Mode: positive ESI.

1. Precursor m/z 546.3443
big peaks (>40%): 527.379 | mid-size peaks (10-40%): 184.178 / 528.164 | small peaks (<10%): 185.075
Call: Ion formula probably C28H51NO7P+. What was isolated is the M+2 isotope of that ion. RT = 6.6 min

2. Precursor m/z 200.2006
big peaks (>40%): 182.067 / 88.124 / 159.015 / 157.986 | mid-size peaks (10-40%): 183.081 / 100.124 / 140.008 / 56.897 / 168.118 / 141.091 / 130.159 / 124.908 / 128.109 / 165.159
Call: Ion formula probably C12H26NO+. Some main peaks are unassigned, so the spectrum may be mixed. RT = 6.2 min

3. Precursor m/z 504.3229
big peaks (>40%): 375.172 [C21H28O4P+ loss of C8H19N] / 431.234 [C25H36O4P+ loss of C4H11N] | mid-size peaks (10-40%): 487.297 [C29H44O4P+ loss of NH3] | small peaks (<10%): 319.109 [C17H20O4P+ loss of C12H27N]
Call: Ion formula probably C29H47NO4P+. (p = 0.59). RT = 5.3 min.
Candidates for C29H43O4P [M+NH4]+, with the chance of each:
- CC(C)(C)c1cc2c(c(C(C)(C)C)c1)OP(=O)(O)Oc1c(cc(C(C)(C)C)cc1C(C)(C)C)C2 (47%)
- none of these (53%)

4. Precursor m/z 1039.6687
big peaks (>40%): 184.073 [C5H15NO4P+] / 520.341 / 104.107 [C5H14NO+] | mid-size peaks (10-40%): 521.343 / 502.330 | small peaks (<10%): 503.334 / 185.077
Call: Ion formula probably C52H101N2O14P2+. Likely class: Glycerophospholipids. (p = 0.84). RT = 6.7 min

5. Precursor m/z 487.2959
big peaks (>40%): 375.172 [C21H28O4P+ loss of C8H16] | mid-size peaks (10-40%): 319.109 [C17H20O4P+ loss of C12H24] / 431.234 [C25H36O4P+ loss of C4H8]
Call: Tentatively CC(C)(C)c1cc2c(c(C(C)(C)C)c1)OP(=O)(O)Oc1c(cc(C(C)(C)C)cc1C(C)(C)C)C2 (C29H43O4P, [M+H]+). (p = 0.54). RT = 5.9 min.
Candidates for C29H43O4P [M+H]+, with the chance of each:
- CC(C)(C)c1cc2c(c(C(C)(C)C)c1)OP(=O)(O)Oc1c(cc(C(C)(C)C)cc1C(C)(C)C)C2 (54%)
- CC(C)(C)c1ccc2c(C(C)(C)C)c1Cc1c(C(C)(C)C)ccc(c1C(C)(C)C)OP(=O)(O)O2 (4%)
- COP1(=O)Oc2c(cc(C(C)(C)C)cc2C(C)(C)C)-c2cc(C(C)(C)C)cc(C(C)(C)C)c2O1 (4%)
- CC(C)(C)c1cc2c(c(C(C)(C)C)c1)Cc1c(cc(C(C)(C)C)cc1C(C)(C)C)OP(=O)(O)O2 (4%)
- none of these (34%)

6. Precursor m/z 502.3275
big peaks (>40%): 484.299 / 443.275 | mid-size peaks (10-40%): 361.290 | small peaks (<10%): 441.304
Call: Ion formula probably C26H49NO6P+. This scan alone may not settle the call. RT = 6.8 min

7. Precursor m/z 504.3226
big peaks (>40%): 375.172 [C21H28O4P+ loss of C8H19N] / 431.234 [C25H36O4P+ loss of C4H11N] | mid-size peaks (10-40%): 487.296 [C29H44O4P+ loss of NH3] | small peaks (<10%): 319.108 [C17H20O4P+ loss of C12H27N]
Call: Ion formula probably C29H47NO4P+. (p = 0.59). RT = 5.9 min.
Candidates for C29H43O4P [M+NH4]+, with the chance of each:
- CC(C)(C)c1cc2c(c(C(C)(C)C)c1)OP(=O)(O)Oc1c(cc(C(C)(C)C)cc1C(C)(C)C)C2 (47%)
- none of these (53%)

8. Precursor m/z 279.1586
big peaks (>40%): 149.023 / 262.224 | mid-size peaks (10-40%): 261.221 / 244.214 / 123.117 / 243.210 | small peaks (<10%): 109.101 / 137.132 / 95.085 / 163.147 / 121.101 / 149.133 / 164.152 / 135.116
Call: C16H23O4+; most likely C16H22O4 as [M+H]+. No structure assigned. RT = 5.3 min

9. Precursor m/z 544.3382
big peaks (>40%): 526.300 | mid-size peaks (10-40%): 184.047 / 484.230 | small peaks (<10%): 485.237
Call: Composition C28H51NO7P+; not identified further. This scan alone may not settle the call. Some main peaks are unassigned, so the spectrum may be mixed. RT = 6.8 min

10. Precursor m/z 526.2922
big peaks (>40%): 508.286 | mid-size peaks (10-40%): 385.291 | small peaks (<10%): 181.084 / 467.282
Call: Composition C27H45NO7P+; not identified further. This scan alone may not settle the call. RT = 6.7 min

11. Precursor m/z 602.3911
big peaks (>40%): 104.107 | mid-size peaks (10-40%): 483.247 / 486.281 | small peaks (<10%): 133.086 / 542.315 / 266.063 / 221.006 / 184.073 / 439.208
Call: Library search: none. Formula: undetermined. Fragments with one fitting formula: 133.086 C6H13O3+, 104.107 C5H14NO+. RT = 6.7 min

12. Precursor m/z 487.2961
big peaks (>40%): 375.172 [C21H28O4P+ loss of C8H16] | mid-size peaks (10-40%): 319.109 [C17H20O4P+ loss of C12H24] / 431.234 [C25H36O4P+ loss of C4H8]
Call: Tentatively CC(C)(C)c1cc2c(c(C(C)(C)C)c1)OP(=O)(O)Oc1c(cc(C(C)(C)C)cc1C(C)(C)C)C2 (C29H43O4P, [M+H]+). Likely class: Organic phosphoric acids and derivatives. (p = 0.54). RT = 5.4 min.
Candidates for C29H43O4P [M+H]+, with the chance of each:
- CC(C)(C)c1cc2c(c(C(C)(C)C)c1)OP(=O)(O)Oc1c(cc(C(C)(C)C)cc1C(C)(C)C)C2 (54%)
- CC(C)(C)c1ccc2c(C(C)(C)C)c1Cc1c(C(C)(C)C)ccc(c1C(C)(C)C)OP(=O)(O)O2 (4%)
- COP1(=O)Oc2c(cc(C(C)(C)C)cc2C(C)(C)C)-c2cc(C(C)(C)C)cc(C(C)(C)C)c2O1 (4%)
- CC(C)(C)c1cc2c(c(C(C)(C)C)c1)Cc1c(cc(C(C)(C)C)cc1C(C)(C)C)OP(=O)(O)O2 (4%)
- none of these (34%)

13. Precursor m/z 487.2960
big peaks (>40%): 375.172 [C21H28O4P+ loss of C8H16] | mid-size peaks (10-40%): 319.109 [C17H20O4P+ loss of C12H24] / 431.234 [C25H36O4P+ loss of C4H8]
Call: Tentatively CC(C)(C)c1cc2c(c(C(C)(C)C)c1)OP(=O)(O)Oc1c(cc(C(C)(C)C)cc1C(C)(C)C)C2 (C29H43O4P, [M+H]+). (p = 0.54). RT = 5.2 min.
Candidates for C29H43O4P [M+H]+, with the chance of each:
- CC(C)(C)c1cc2c(c(C(C)(C)C)c1)OP(=O)(O)Oc1c(cc(C(C)(C)C)cc1C(C)(C)C)C2 (54%)
- CC(C)(C)c1ccc2c(C(C)(C)C)c1Cc1c(C(C)(C)C)ccc(c1C(C)(C)C)OP(=O)(O)O2 (4%)
- COP1(=O)Oc2c(cc(C(C)(C)C)cc2C(C)(C)C)-c2cc(C(C)(C)C)cc(C(C)(C)C)c2O1 (4%)
- CC(C)(C)c1cc2c(c(C(C)(C)C)c1)Cc1c(cc(C(C)(C)C)cc1C(C)(C)C)OP(=O)(O)O2 (4%)
- none of these (34%)

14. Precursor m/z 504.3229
big peaks (>40%): 375.172 [C21H28O4P+ loss of C8H19N] / 431.234 [C25H36O4P+ loss of C4H11N] | mid-size peaks (10-40%): 487.297 [C29H44O4P+ loss of NH3] | small peaks (<10%): 319.109 [C17H20O4P+ loss of C12H27N]
Call: Ion formula probably C29H47NO4P+. (p = 0.59). RT = 5.6 min.
Candidates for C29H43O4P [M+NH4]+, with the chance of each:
- CC(C)(C)c1cc2c(c(C(C)(C)C)c1)OP(=O)(O)Oc1c(cc(C(C)(C)C)cc1C(C)(C)C)C2 (47%)
- none of these (53%)

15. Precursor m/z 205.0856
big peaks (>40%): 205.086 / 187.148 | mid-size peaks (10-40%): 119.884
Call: Ion formula probably C12H13O3+. This scan alone may not settle the call. RT = 5.2 min

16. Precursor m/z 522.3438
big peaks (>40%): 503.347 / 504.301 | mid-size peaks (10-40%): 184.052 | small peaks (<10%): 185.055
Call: Ion formula probably C26H51NO7P+. What was isolated is the M+2 isotope of that ion. RT = 6.8 min

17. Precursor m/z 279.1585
big peaks (>40%): 149.023 [C8H5O3+ loss of C8H18O] | mid-size peaks (10-40%): 261.221 | small peaks (<10%): 109.101 [C8H13+ loss of C8H10O4] / 95.085 [C7H11+ loss of C9H12O4] / 123.117 [C9H15+ loss of C7H8O4] / 137.132 [C10H17+ loss of C6H6O4] / 153.127 [C10H17O+ loss of C6H6O3] / 135.117 [C10H15+ loss of C6H8O4] / 243.210 / 121.101 [C9H13+ loss of C7H10O4] / 262.226 / 141.127 [C9H17O+ loss of C7H6O3]
Call: C16H23O4+; most likely C16H22O4 as [M+H]+. No structure assigned. (p = 0.89). RT = 5.9 min.
Candidates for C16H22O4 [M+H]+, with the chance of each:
- Dibutyl phthalate, CCCCOC(=O)c1ccccc1C(=O)OCCCC (30%)
- Diisobutyl phthalate, CC(C)COC(=O)c1ccccc1C(=O)OCC(C)C (7%)
- MEHP, CCCCC(CC)COC(=O)c1ccccc1C(=O)O (5%)
- none of these (58%)

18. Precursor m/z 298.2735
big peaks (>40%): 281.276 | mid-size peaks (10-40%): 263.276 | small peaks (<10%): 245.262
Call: Composition C18H36NO2+; not identified further. This scan alone may not settle the call. Some main peaks are unassigned, so the spectrum may be mixed. RT = 6.3 min

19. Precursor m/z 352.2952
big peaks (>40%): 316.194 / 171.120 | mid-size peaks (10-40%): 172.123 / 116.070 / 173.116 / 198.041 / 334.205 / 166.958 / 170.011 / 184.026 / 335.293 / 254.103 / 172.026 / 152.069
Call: Composition C20H38N3O2+; not identified further. This scan alone may not settle the call. RT = 5.1 min

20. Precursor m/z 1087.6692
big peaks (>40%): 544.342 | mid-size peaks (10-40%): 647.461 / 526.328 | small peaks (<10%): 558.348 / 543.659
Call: Composition C56H101N2O14P2+; not identified further. This scan alone may not settle the call. Some main peaks are unassigned, so the spectrum may be mixed. RT = 6.7 min

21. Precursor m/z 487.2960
big peaks (>40%): 375.172 [C21H28O4P+ loss of C8H16] | mid-size peaks (10-40%): 319.109 [C17H20O4P+ loss of C12H24] / 431.234 [C25H36O4P+ loss of C4H8]
Call: Tentatively CC(C)(C)c1cc2c(c(C(C)(C)C)c1)OP(=O)(O)Oc1c(cc(C(C)(C)C)cc1C(C)(C)C)C2 (C29H43O4P, [M+H]+). Likely class: Organic phosphoric acids and derivatives. (p = 0.54). RT = 6.1 min.
Candidates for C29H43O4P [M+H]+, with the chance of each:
- CC(C)(C)c1cc2c(c(C(C)(C)C)c1)OP(=O)(O)Oc1c(cc(C(C)(C)C)cc1C(C)(C)C)C2 (54%)
- CC(C)(C)c1ccc2c(C(C)(C)C)c1Cc1c(C(C)(C)C)ccc(c1C(C)(C)C)OP(=O)(O)O2 (4%)
- COP1(=O)Oc2c(cc(C(C)(C)C)cc2C(C)(C)C)-c2cc(C(C)(C)C)cc(C(C)(C)C)c2O1 (4%)
- CC(C)(C)c1cc2c(c(C(C)(C)C)c1)Cc1c(cc(C(C)(C)C)cc1C(C)(C)C)OP(=O)(O)O2 (4%)
- none of these (34%)

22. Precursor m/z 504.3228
big peaks (>40%): 375.172 [C21H28O4P+ loss of C8H19N] / 431.234 [C25H36O4P+ loss of C4H11N] | mid-size peaks (10-40%): 487.297 [C29H44O4P+ loss of NH3] | small peaks (<10%): 319.110 [C17H20O4P+ loss of C12H27N] / 217.099 [C10H18O3P+]
Call: Ion formula probably C29H47NO4P+. (p = 0.59). RT = 5.4 min.
Candidates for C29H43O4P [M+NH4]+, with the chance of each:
- CC(C)(C)c1cc2c(c(C(C)(C)C)c1)OP(=O)(O)Oc1c(cc(C(C)(C)C)cc1C(C)(C)C)C2 (47%)
- none of these (53%)

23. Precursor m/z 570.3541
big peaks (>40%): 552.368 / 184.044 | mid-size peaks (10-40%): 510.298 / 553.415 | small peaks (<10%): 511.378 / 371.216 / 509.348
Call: Composition C30H53NO7P+; not identified further. This scan alone may not settle the call. Some main peaks are unassigned, so the spectrum may be mixed. RT = 7.0 min

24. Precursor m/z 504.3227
big peaks (>40%): 375.172 [C21H28O4P+ loss of C8H19N] / 431.234 [C25H36O4P+ loss of C4H11N] | mid-size peaks (10-40%): 487.297 [C29H44O4P+ loss of NH3] | small peaks (<10%): 319.108 [C17H20O4P+ loss of C12H27N]
Call: Ion formula probably C29H47NO4P+. (p = 0.59). RT = 6.1 min.
Candidates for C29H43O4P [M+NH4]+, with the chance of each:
- CC(C)(C)c1cc2c(c(C(C)(C)C)c1)OP(=O)(O)Oc1c(cc(C(C)(C)C)cc1C(C)(C)C)C2 (47%)
- none of these (53%)

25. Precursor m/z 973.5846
big peaks (>40%): 375.172 [C21H28O4P+] | mid-size peaks (10-40%): 431.234 [C25H36O4P+] / 319.109 [C17H20O4P+] | small peaks (<10%): 487.297 [C29H44O4P+]
Call: Ion formula probably C58H87O8P2+. (p = 0.83). RT = 6.0 min.
Candidates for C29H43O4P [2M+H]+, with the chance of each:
- CC(C)(C)c1cc2c(c(C(C)(C)C)c1)OP(=O)(O)Oc1c(cc(C(C)(C)C)cc1C(C)(C)C)C2 (30%)
- none of these (70%)

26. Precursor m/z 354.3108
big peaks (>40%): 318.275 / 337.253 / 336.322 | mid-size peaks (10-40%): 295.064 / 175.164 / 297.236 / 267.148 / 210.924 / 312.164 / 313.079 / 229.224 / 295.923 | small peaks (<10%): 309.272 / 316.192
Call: Reads as siloxane background ion. This scan alone may not settle the call. (p = 0.93). RT = 5.4 min

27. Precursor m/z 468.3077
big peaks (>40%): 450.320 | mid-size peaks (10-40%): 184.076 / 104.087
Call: Composition C22H47NO7P+; not identified further. This scan alone may not settle the call. Some main peaks are unassigned, so the spectrum may be mixed. RT = 6.3 min

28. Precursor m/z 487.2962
big peaks (>40%): 375.172 [C21H28O4P+ loss of C8H16] | mid-size peaks (10-40%): 319.109 [C17H20O4P+ loss of C12H24] / 431.234 [C25H36O4P+ loss of C4H8]
Call: Tentatively CC(C)(C)c1cc2c(c(C(C)(C)C)c1)OP(=O)(O)Oc1c(cc(C(C)(C)C)cc1C(C)(C)C)C2 (C29H43O4P, [M+H]+). (p = 0.54). RT = 5.6 min.
Candidates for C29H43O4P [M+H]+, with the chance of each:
- CC(C)(C)c1cc2c(c(C(C)(C)C)c1)OP(=O)(O)Oc1c(cc(C(C)(C)C)cc1C(C)(C)C)C2 (54%)
- CC(C)(C)c1ccc2c(C(C)(C)C)c1Cc1c(C(C)(C)C)ccc(c1C(C)(C)C)OP(=O)(O)O2 (4%)
- COP1(=O)Oc2c(cc(C(C)(C)C)cc2C(C)(C)C)-c2cc(C(C)(C)C)cc(C(C)(C)C)c2O1 (4%)
- CC(C)(C)c1cc2c(c(C(C)(C)C)c1)Cc1c(cc(C(C)(C)C)cc1C(C)(C)C)OP(=O)(O)O2 (4%)
- none of these (34%)

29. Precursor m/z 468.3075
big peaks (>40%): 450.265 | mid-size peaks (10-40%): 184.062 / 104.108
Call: Composition C22H47NO7P+; not identified further. This scan alone may not settle the call. Some main peaks are unassigned, so the spectrum may be mixed. RT = 6.1 min

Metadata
Organism or sample type: Homo sapiens
Extract: modified Folch chloroform/methanol
Material: plasma
Method: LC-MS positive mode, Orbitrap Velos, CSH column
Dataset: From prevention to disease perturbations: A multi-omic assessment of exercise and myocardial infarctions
